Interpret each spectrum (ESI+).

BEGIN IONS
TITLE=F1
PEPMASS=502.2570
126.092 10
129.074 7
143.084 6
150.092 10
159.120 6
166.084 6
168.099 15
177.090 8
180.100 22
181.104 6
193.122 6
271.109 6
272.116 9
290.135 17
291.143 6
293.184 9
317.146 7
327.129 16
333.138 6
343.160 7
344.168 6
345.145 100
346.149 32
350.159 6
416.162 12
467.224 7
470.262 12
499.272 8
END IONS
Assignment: Fragments with one fitting formula: 150.092 C9H12NO+, 126.092 C7H12NO+. Formula: undetermined. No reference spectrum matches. Retention time: 359 s.

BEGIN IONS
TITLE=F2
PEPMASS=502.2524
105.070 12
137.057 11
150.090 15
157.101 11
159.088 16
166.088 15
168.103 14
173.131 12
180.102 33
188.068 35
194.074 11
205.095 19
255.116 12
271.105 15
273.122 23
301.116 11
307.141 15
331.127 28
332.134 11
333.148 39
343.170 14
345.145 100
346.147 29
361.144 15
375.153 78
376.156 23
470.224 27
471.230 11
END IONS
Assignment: Precursor loses CH4O to 470.224. Fragments with one fitting formula: 157.101 C12H13+, 105.070 C8H9+. Formula: undetermined. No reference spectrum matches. Retention time: 335 s.

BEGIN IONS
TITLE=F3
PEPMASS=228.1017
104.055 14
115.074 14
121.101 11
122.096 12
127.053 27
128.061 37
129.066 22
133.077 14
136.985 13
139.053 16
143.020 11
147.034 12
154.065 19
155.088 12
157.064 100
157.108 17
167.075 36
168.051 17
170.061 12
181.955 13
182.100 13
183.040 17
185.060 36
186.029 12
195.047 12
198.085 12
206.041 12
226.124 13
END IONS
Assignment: The ion is C14H14NO2+. Some main peaks are unassigned, so the spectrum may be mixed. Retention time: 308 s.

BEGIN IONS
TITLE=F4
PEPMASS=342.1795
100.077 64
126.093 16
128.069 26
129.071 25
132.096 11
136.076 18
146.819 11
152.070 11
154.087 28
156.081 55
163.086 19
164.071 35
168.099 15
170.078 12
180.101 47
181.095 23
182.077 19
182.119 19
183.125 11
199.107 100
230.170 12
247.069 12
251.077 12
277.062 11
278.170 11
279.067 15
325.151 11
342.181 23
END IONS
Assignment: Precursor loses NH3 to 325.151. Fragments with one fitting formula: 156.081 C11H10N+, 129.071 C10H9+, 100.077 C5H10NO+. Formula: undetermined. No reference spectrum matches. Retention time: 333 s.

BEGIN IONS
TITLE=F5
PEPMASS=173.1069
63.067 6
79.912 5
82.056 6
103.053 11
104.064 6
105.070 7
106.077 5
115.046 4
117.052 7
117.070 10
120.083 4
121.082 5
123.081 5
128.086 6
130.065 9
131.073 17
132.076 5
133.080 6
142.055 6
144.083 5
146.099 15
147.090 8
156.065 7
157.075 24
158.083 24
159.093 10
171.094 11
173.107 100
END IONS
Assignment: The ion is C11H13N2+. Retention time: 340 s.

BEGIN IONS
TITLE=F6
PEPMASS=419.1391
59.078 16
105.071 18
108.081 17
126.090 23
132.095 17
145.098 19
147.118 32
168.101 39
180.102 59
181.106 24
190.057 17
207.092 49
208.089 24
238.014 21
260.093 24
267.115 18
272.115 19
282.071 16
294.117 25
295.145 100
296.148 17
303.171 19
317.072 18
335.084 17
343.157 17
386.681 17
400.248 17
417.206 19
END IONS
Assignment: Fragments with one fitting formula: 108.081 C7H10N+, 105.071 C8H9+. Candidate ion formulas, none certain: C19H23N4O5S+ (88% of fragment height). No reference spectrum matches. Retention time: 326 s.

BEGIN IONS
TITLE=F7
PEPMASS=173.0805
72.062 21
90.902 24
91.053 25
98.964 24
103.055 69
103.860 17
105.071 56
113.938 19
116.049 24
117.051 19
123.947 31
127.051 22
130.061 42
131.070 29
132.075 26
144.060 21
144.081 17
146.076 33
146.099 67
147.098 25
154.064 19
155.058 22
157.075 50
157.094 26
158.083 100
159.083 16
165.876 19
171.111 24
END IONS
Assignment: Precursor loses C2H2O to 131.070. Formula: undetermined. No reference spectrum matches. Retention time: 337 s.

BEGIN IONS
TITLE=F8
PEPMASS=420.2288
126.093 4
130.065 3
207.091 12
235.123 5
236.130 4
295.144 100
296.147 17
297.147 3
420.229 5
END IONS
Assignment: Likely formula C25H29N3O3 ([M+H]+, ion C25H30N3O3+). A better scan would help confirm this. Retention time: 314 s.
Assigned peaks: 420.229 = precursor; 295.144 = C18H19N2O2+; 235.123 = C16H15N2+; 207.091 = C14H11N2+; 126.093 = C7H12NO+

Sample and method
Listed for the study as a whole: Homo sapiens, Rattus norvegicus
Mass spectrometer: maXis
Preparation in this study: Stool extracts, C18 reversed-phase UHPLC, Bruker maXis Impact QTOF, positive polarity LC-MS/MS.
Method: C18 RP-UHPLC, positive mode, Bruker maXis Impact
Material: stool
Title: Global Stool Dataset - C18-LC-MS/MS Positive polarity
